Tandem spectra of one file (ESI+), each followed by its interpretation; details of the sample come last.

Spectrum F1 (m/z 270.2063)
(74.0970, 100) (C4H12N+)
(57.0705, 11) (C4H9+)
(86.0970, 5) (C5H12N+)
(234.2811, 4)
(165.9942, 3)
(170.8775, 3)
Call: Ion C15H28NO3+, likely [M+H]+ of C15H27NO3; structure open. Confidence 0.83. Retention time: 342 s.

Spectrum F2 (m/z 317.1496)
(317.1496, 100) (C17H21N2O4+ (precursor))
(229.1336, 40) (C14H17N2O+ (C3H4O3 lost))
(289.1542, 29)
(247.1084, 26) (C13H15N2O3+ (C4H6O lost))
(271.1441, 16) (C16H19N2O2+ (CH2O2 lost))
(299.1389, 14) (C17H19N2O3+ (H2O lost))
(257.1286, 11) (C15H17N2O2+ (C2H4O2 lost))
(166.0861, 9) (C9H12NO2+)
(152.0705, 8) (C8H10NO2+)
(136.0759, 8) (C8H10NO+)
(108.0808, 6) (C7H10N+)
(226.1227, 5) (C15H16NO+ (C2H5NO3 lost))
(148.0756, 5) (C9H10NO+)
(212.1070, 4) (C14H14NO+)
(272.1280, 4) (C16H18NO3+ (CH3NO lost))
(254.1167, 4)
(194.0805, 4)
(123.1166, 3) (C9H15+)
(134.0603, 3) (C8H8NO+)
(199.0990, 3)
(281.1303, 2)
(184.1129, 2) (C13H14N+)
(86.0969, 2) (C5H12N+)
(243.1491, 2) (C15H19N2O+ (C2H2O3 lost))
(81.0703, 2) (C6H9+)
(70.0657, 2) (C4H8N+)
(178.0868, 2) (C10H12NO2+)
(260.1164, 2)
(106.0651, 2) (C7H8N+)
(232.0993, 2)
(113.0916, 2)
(120.0813, 2) (C8H10N+)
(195.8006, 2)
(63.9620, 2)
(242.1058, 2)
Call: Ion C17H21N2O4+, likely [M+H]+ of C17H20N2O4; structure open. Confidence 0.81. Retention time: 345 s.

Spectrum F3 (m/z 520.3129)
(74.0970, 100) (C4H12N+)
(166.0862, 40) (C9H12NO2+)
(120.0812, 29) (C8H10N+)
(86.0970, 23) (C5H12N+)
(57.0706, 10) (C4H9+)
(237.1225, 10)
(72.0813, 7) (C4H10N+)
(89.0596, 7)
(83.0137, 7) (C4H3O2+)
(193.2347, 6)
(109.9265, 6)
(67.9188, 5)
(72.9001, 5)
Call: Best ion formula, uncertain: C26H42N5O6+. This scan alone may not settle the call. Confidence 0.87. Retention time: 357 s.

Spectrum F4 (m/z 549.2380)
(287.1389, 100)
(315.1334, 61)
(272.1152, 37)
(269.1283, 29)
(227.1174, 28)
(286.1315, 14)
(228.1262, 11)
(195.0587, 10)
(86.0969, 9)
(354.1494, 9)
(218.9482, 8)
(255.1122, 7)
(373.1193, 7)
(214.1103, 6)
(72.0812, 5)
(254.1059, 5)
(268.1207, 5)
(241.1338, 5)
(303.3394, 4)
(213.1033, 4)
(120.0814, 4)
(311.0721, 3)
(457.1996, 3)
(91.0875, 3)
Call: By mass alone: 86.0969 C5H12N+, 72.0812 C4H10N+. Tentative formulas, best first: C26H37N4O7S+ (score 0.09, explains 93%). Retention time: 351 s.

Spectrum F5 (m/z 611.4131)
(86.0969, 100) (C5H12N+)
(185.1647, 34) (C10H21N2O+)
(284.1952, 24)
(213.1603, 21) (C11H21N2O2+)
(383.2653, 18) (C19H35N4O4+)
(116.0708, 17) (C5H10NO2+)
(72.0813, 15) (C4H10N+)
(171.1127, 11) (C8H15N2O2+)
(70.0656, 10) (C4H8N+)
(355.2701, 9)
(270.1799, 8)
(143.1177, 6) (C7H15N2O+)
(82.8971, 4)
(157.0513, 4)
(211.1459, 3)
(255.0898, 3)
(101.1129, 3)
(138.9196, 3)
Call: Ion C30H55N6O7+, likely [M+H]+ of C30H54N6O7; structure open. Confidence 0.71. Retention time: 352 s.
Structure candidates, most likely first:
- 0.12 CCC(C)C(NC(=O)C(CC(C)C)NC(=O)CNC(=O)C(CC(C)C)NC(=O)C(N)C(C)C)C(=O)N1CCCC1C(=O)O as [M+H]+ (in silico)
- 0.05 Destruxin B, CCC(C)C1N=C(O)C2CCCN2C(=O)C(CC(C)C)OC(=O)CCN=C(O)C(C)N(C)C(=O)C(C(C)C)N(C)C1=O as [M+NH4]+
- 0.83 not listed

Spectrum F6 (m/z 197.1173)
(179.1066, 100) (C11H15O2+ (H2O lost))
(123.1169, 40) (C9H15+ (C2H2O3 lost))
(95.0495, 32) (C6H7O+)
(137.0961, 30) (C9H13O+ (C2H4O2 lost))
(151.1118, 23) (C10H15O+ (CH2O2 lost))
(109.1015, 22) (C8H13+ (C3H4O3 lost))
(197.1163, 19) (C11H17O3+ (precursor))
(107.0858, 18) (C8H11+ (C3H6O3 lost))
(133.1012, 15) (C10H13+ (CH2O2 + H2O lost))
(135.1169, 12) (C10H15+ (CH2O3 lost))
(95.0860, 11) (C7H11+)
(81.0704, 11) (C6H9+)
(161.0963, 8) (C11H13O+ (2 H2O lost))
(69.0705, 6) (C5H9+)
(93.0703, 5) (C7H9+)
(85.0655, 5) (C5H9O+)
(123.0804, 5) (C8H11O+ (C3H6O2 lost))
(109.0650, 5) (C7H9O+ (C4H8O2 lost))
(105.0699, 4) (C8H9+ (C3H8O3 lost))
(119.0859, 3)
(57.0706, 3)
(99.0808, 3)
Call: [M+H]+ of C11H16O3; best candidate, uncertain: Loliolide, CC1(C)CC(O)CC2(C)OC(=O)C=C12. Class: Benzofurans. Confidence 0.66. Retention time: 354 s.
Structure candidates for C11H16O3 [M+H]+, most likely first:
- 0.66 Loliolide, CC1(C)CC(O)CC2(C)OC(=O)C=C12
- 0.34 not listed

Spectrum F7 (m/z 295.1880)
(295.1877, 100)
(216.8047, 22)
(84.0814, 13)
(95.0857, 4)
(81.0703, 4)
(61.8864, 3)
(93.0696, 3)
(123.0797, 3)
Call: By mass alone: 95.0857 C7H11+, 84.0814 C5H10N+, 81.0703 C6H9+. Retention time: 352 s.

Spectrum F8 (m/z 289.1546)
(229.1335, 100) (C14H17N2O+ (C2H4O2 lost))
(289.1541, 75) (C16H21N2O3+ (precursor))
(152.0706, 37) (C8H10NO2+)
(166.0869, 36) (C9H12NO2+)
(108.0812, 27) (C7H10N+)
(136.0758, 27) (C8H10NO+)
(271.1437, 25)
(110.0607, 11) (C6H8NO+)
(134.0601, 9) (C8H8NO+)
(243.1496, 8) (C15H19N2O+ (CH2O2 lost))
(272.1291, 7) (C16H18NO3+ (NH3 lost))
(174.0919, 7) (C11H12NO+)
(120.0809, 7) (C8H10N+)
(217.1111, 6)
(106.0651, 6) (C7H8N+)
(201.1021, 6) (C12H13N2O+ (C4H8O2 lost))
(212.1067, 5) (C14H14NO+ (C2H7NO2 lost))
(161.1322, 5) (C12H17+)
(94.0657, 4) (C6H8N+)
(81.0704, 4) (C6H9+)
(198.0353, 4)
Call: Ion C16H21N2O3+, likely [M+H]+ of C16H20N2O3; structure open. Confidence 0.80. Retention time: 346 s.

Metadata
Source: Leptolyngbya boryana PCC 6306
Mass spectrometer: Q Exactive HF
Extract: solid phase extraction
Setting: shaking flask culture
Material: culture supernatant
Study: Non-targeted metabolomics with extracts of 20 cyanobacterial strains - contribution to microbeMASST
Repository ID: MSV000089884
